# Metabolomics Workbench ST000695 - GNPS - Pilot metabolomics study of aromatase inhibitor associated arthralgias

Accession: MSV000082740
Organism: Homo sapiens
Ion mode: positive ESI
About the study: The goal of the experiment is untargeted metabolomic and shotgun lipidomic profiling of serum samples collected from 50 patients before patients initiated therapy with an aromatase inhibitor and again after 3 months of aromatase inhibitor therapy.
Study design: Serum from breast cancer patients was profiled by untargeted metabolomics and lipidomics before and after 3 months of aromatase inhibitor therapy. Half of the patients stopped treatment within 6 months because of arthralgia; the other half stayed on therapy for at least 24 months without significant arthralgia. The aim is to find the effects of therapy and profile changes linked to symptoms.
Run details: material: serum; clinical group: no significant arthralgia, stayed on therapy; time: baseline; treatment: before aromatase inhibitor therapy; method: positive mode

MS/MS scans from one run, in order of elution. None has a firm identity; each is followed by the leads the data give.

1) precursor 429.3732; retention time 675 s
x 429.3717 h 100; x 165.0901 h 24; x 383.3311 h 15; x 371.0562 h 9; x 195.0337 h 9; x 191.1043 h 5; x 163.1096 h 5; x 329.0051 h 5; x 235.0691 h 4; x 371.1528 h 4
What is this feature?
Composition C29H49O2+; not identified further. A better scan would help confirm this.

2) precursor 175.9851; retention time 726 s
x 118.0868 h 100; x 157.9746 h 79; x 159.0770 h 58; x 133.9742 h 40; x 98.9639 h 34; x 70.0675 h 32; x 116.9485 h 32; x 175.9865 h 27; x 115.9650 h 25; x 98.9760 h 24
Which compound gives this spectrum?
Likely inorganic or metal-containing ion. Estimated probability 0.80.

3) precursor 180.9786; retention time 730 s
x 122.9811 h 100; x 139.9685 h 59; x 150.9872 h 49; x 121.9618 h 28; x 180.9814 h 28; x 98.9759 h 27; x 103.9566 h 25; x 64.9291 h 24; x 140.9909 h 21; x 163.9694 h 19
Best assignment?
Likely inorganic or metal-containing ion. Estimated probability 0.80.

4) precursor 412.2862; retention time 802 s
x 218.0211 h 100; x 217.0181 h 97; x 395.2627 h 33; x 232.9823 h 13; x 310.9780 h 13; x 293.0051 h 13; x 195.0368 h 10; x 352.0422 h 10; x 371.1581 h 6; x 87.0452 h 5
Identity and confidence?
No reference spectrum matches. No confident formula. Precursor loses NH3 to 395.2627. By mass alone: 87.0452 C4H7O2+.

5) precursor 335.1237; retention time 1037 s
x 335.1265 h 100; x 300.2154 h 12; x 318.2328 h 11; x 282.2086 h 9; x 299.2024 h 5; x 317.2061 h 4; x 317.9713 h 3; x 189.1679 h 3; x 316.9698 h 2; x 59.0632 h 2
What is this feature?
Tentative composition C16H19N2O6+. This spectrum alone may not be enough to confirm it.

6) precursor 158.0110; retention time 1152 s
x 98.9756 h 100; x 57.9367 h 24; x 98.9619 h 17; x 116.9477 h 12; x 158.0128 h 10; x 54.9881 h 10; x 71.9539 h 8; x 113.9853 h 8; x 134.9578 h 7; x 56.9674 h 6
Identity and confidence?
Likely inorganic or metal-containing ion. Estimated probability 0.80.

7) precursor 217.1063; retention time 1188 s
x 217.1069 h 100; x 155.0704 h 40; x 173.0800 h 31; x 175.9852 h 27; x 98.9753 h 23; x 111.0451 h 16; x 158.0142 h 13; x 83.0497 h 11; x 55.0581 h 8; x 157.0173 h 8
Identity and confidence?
Likely Lactone G (AA-DEG), O=C1CCCCC(=O)OCCOCCO1 or a close isomer (C10H16O5, [M+H]+). Estimated probability 0.80.
Candidates, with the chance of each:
- Lactone G (AA-DEG), O=C1CCCCC(=O)OCCOCCO1 as [M+H]+: 34%
- bis(2-hydroxyethyl) hexanedioate, O=C(CCCCC(=O)OCCO)OCCO as [M+H-H2O]+: 7%
- none of these: 59%
Assigned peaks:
- 83.0497 C5H7O+ loss of C5H10O4
- 111.0451 C6H7O2+ loss of C4H10O3
- 155.0704 C8H11O3+ loss of C2H6O2
- 173.0800 C8H13O4+ loss of C2H4O
- 217.1069 C10H17O5+ (precursor)
